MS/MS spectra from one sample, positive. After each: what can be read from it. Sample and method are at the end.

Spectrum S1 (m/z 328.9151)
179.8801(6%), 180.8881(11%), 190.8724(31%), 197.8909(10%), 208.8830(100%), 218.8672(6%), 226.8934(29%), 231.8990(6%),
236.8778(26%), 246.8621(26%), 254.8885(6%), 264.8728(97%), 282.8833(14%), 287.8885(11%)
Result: Likely inorganic or metal-containing ion. RT = 6.4 min

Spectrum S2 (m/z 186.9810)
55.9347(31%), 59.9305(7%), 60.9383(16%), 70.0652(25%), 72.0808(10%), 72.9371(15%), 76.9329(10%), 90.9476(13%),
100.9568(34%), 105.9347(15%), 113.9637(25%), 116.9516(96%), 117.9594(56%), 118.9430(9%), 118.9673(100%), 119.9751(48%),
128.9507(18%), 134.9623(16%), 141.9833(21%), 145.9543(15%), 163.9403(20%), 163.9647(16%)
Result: Likely inorganic or metal-containing ion. RT = 6.4 min

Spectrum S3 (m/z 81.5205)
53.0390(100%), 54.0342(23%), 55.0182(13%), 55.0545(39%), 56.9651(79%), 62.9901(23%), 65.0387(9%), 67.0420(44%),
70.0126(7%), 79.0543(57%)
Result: No annotation. RT = 6.4 min

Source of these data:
Sample origin: Mus musculus
Instrument: Q Exactive
Sample: health: Chagas disease; setting: duodenum; material: small intestine tissue; distance from anus: 50 cm; time: 12 days post infection; treatment: Trypanosoma cruzi infection; method: C8 reverse phase, positive mode, Q Exactive ddMS2
Data set: Mice GIMap Small-Intestine Positive
